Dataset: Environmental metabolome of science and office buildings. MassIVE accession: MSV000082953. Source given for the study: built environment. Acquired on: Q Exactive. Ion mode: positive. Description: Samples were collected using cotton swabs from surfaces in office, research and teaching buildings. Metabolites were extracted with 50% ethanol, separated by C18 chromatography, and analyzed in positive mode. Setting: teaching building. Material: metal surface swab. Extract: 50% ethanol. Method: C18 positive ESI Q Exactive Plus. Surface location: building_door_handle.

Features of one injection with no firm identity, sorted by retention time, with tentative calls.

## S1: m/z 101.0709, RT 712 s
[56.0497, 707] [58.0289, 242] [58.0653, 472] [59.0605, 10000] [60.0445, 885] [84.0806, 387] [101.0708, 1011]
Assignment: Ion C4H9N2O+, likely [M+H]+ of C4H8N2O; structure open.
Assigned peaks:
- 56.0497: C3H6N+
- 58.0653: C3H8N+
- 59.0605: C2H7N2+
- 60.0445: C2H6NO+
- 101.0708: C4H9N2O+ (precursor)

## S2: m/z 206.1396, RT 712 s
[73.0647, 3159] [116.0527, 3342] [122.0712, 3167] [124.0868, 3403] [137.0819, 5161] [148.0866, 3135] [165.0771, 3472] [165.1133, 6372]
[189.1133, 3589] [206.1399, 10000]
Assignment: Ion formula probably C10H16N5+.
Assigned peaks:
- 122.0712: C6H8N3+
- 124.0868: C6H10N3+
- 137.0819: C6H9N4+
- 148.0866: C8H10N3+
- 165.1133: C8H13N4+
- 189.1133: C10H13N4+
- 206.1399: C10H16N5+ (precursor)

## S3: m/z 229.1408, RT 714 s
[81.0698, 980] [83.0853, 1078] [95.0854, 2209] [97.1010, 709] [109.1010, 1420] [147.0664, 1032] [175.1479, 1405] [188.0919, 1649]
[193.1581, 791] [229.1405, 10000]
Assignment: Unassigned.

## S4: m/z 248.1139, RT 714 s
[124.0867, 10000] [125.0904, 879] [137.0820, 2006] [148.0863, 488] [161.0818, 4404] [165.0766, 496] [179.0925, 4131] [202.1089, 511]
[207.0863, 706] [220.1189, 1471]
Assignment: Ion formula probably C11H14N5O2+.
Assigned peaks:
- 124.0867: C6H10N3+
- 137.0820: C6H9N4+
- 148.0863: C8H10N3+
- 161.0818: C8H9N4+
- 165.0766: C7H9N4O+
- 179.0925: C8H11N4O+
- 202.1089: C10H12N5+
- 207.0863: C9H11N4O2+
- 220.1189: C10H14N5O+

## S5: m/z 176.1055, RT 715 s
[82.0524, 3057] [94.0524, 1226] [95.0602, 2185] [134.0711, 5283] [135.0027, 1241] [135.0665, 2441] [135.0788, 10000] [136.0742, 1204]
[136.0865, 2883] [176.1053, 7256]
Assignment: Low-mass fragments fit 136.0865 C7H10N3+, 135.0665 C6H7N4+, 134.0711 C7H8N3+.

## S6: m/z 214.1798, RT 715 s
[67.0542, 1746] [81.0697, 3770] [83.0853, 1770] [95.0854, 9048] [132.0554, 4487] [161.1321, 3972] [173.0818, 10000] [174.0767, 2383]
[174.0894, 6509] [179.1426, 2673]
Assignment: Ion C12H24NO2+, likely [M+NH4]+ of C12H20O2; structure open.
Assigned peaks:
- 67.0542: C5H7+
- 81.0697: C6H9+
- 83.0853: C6H11+
- 95.0854: C7H11+
- 161.1321: C12H17+
- 179.1426: C12H19O+

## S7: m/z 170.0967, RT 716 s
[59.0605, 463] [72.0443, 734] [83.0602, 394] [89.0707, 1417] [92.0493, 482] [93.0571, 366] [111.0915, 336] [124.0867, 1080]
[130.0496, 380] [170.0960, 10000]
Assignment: Ion formula probably C12H12N+.

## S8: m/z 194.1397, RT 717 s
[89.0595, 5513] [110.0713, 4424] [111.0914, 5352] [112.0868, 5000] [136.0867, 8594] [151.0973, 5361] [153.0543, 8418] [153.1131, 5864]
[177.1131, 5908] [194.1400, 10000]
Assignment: Ion formula probably C9H16N5+.
Assigned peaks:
- 110.0713: C5H8N3+
- 111.0914: C6H11N2+
- 112.0868: C5H10N3+
- 136.0867: C7H10N3+
- 151.0973: C7H11N4+
- 153.1131: C7H13N4+
- 194.1400: C9H16N5+ (precursor)

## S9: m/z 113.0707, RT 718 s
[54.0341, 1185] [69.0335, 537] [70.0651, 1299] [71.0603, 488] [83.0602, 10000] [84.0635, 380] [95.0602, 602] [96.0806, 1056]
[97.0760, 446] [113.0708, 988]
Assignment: Ion C5H9N2O+, likely [M+H]+ of C5H8N2O; structure open.
Assigned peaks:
- 54.0341: C3H4N+
- 69.0335: C4H5O+
- 70.0651: C4H8N+
- 71.0603: C3H7N2+
- 83.0602: C4H7N2+
- 95.0602: C5H7N2+
- 113.0708: C5H9N2O+ (precursor)

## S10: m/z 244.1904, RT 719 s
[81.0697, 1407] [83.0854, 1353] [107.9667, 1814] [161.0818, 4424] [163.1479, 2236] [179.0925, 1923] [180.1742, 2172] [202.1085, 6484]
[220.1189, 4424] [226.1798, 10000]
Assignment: Ion C13H26NO3+, likely [M+H]+ of C13H25NO3; structure open.

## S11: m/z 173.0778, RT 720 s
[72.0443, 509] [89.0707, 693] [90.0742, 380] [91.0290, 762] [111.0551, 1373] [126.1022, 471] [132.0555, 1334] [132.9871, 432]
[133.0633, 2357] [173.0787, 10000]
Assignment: Low-mass fragments fit 111.0551 C5H7N2O+, 91.0290 C5H3N2+.

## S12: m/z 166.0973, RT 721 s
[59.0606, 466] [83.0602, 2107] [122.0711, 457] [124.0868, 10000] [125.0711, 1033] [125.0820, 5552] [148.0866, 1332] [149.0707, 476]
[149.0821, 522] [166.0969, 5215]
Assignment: Ion C8H12N3O+, likely [M+H]+ of C8H11N3O; structure open.
Possible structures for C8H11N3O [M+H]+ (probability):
- N-(2,5-dimethylpyrimidin-4-yl)acetamide, CC(=O)Nc1nc(C)ncc1C (in silico): 0.09
- CC(=O)Nc1cnc(C)nc1C (in silico): 0.04
- CC(=O)Nc1nc(C)cnc1C (in silico): 0.04
- something else: 0.83
Assigned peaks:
- 59.0606: C2H7N2+
- 83.0602: C4H7N2+
- 122.0711: C6H8N3+
- 124.0868: C6H10N3+
- 125.0711: C6H9N2O+
- 148.0866: C8H10N3+
- 149.0707: C8H9N2O+
- 166.0969: C8H12N3O+ (precursor)

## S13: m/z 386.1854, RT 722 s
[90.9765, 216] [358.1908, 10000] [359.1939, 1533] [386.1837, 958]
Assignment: Mass differences fit CO to 358.1908. Tentative formulas, best first: C24H24N3O2+ 0.41.

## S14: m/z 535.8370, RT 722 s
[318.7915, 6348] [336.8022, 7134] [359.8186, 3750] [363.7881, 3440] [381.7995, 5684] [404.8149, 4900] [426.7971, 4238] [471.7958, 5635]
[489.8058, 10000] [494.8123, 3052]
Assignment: Reads as inorganic or metal-containing ion.

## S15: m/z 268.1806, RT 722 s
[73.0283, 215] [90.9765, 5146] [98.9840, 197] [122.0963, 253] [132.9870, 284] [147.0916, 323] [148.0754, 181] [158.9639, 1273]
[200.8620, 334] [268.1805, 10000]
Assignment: Ion formula probably C17H22N3+. This spectrum alone may not be enough to confirm it.

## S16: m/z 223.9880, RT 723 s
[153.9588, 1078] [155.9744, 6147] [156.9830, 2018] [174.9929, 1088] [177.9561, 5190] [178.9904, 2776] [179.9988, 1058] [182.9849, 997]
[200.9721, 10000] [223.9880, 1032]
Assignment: Reads as inorganic or metal-containing ion.

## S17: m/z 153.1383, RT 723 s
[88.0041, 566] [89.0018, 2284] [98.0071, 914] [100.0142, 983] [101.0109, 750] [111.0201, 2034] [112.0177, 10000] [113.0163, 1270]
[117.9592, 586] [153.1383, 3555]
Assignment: Composition C9H17N2+; not identified further. This scan alone may not settle the call. Some main peaks are unassigned, so the spectrum may be mixed.

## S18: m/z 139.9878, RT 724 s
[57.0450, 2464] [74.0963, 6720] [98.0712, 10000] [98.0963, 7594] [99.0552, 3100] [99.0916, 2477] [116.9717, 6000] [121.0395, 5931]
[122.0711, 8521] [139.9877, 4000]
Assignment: Reads as inorganic or metal-containing ion. This scan alone may not settle the call.

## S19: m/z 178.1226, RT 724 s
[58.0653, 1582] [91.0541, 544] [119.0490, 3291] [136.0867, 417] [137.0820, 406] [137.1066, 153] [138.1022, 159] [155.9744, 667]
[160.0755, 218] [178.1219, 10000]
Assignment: Ion C11H16NO+, likely [M]+ of C11H16NO; structure open.
Possible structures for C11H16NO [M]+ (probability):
- trimethyl(phenacyl)azanium, C[N+](C)(C)CC(=O)c1ccccc1: 0.15
- (2-formylphenyl)methyl-trimethylazanium, C[N+](C)(C)Cc1ccccc1C=O: 0.13
- (4-formylphenyl)methyl-trimethylazanium, C[N+](C)(C)Cc1ccc(C=O)cc1: 0.04
- something else: 0.68
Assigned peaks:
- 58.0653: C3H8N+
- 91.0541: C7H7+
- 119.0490: C8H7O+
- 178.1219: C11H16NO+ (precursor)

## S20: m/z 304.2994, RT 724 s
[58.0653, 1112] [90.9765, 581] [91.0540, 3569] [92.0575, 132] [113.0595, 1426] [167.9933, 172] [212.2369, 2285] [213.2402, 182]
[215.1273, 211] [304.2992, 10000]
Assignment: [M]+ of C21H38N; probably Benzododecinium, CCCCCCCCCCCC[N+](C)(C)Cc1ccccc1 or a near isomer. Class: Benzene and substituted derivatives.
Possible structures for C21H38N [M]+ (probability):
- Benzododecinium, CCCCCCCCCCCC[N+](C)(C)Cc1ccccc1: 0.70
- something else: 0.30
Assigned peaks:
- 58.0653: C3H8N+
- 91.0540: C7H7+
- 212.2369: C14H30N+
- 304.2992: C21H38N+ (precursor)

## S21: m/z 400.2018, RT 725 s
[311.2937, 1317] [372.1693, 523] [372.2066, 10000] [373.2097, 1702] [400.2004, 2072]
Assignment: Mass differences fit CO to 372.2066. Tentative formulas, best first: C25H26N3O2+ 0.14.

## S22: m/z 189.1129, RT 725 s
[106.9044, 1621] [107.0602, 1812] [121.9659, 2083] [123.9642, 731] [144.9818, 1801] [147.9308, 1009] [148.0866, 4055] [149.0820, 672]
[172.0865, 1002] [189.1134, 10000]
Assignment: Composition C10H13N4+; not identified further.

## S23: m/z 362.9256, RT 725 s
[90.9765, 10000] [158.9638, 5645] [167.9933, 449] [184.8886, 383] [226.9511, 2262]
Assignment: Reads as inorganic or metal-containing ion.

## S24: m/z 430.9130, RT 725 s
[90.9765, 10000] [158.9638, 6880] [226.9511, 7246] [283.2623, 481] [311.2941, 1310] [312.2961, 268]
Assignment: Reads as salt cluster ion (C6H6O12Na7+).

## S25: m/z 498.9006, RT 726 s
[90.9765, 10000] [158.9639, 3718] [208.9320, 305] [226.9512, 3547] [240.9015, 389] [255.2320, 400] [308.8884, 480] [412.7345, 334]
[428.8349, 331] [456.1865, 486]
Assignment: Reads as salt cluster ion (C7H3O10F6Na6+).

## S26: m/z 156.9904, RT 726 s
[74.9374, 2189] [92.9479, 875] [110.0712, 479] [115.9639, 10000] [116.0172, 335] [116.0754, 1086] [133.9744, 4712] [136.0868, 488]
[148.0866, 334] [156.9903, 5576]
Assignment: Reads as nickel adduct ion (NiC4H7N2O+).

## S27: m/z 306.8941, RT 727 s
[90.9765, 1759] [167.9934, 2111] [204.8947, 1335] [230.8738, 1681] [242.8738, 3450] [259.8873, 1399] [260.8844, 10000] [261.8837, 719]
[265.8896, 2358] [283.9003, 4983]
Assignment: Reads as inorganic or metal-containing ion.

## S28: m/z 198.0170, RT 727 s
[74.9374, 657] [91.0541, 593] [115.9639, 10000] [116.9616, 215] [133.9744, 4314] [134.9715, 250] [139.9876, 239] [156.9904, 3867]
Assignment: Reads as inorganic or metal-containing ion.

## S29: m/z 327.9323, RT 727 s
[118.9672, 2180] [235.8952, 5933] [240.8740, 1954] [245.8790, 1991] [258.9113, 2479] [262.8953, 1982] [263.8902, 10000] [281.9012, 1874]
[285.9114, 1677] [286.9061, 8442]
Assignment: Reads as inorganic or metal-containing ion.

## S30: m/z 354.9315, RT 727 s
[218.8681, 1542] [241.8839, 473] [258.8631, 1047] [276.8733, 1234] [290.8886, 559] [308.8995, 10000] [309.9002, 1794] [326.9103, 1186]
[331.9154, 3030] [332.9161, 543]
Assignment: Reads as inorganic or metal-containing ion.

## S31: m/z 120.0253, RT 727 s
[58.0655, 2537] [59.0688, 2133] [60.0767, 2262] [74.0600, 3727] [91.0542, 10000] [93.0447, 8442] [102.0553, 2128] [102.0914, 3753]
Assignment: Unknown.

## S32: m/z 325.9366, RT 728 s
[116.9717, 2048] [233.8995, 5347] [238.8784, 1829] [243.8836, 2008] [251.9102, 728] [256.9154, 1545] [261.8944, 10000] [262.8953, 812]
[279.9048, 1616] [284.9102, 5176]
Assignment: Reads as inorganic or metal-containing ion.

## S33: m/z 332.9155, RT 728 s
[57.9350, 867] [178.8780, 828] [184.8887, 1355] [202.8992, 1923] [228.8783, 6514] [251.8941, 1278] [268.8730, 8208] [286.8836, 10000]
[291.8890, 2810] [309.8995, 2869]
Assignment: Reads as inorganic or metal-containing ion.

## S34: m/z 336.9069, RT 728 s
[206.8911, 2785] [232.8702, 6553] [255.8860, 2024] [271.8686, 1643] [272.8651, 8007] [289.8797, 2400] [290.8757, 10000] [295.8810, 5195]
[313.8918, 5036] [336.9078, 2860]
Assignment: Reads as inorganic or metal-containing ion.
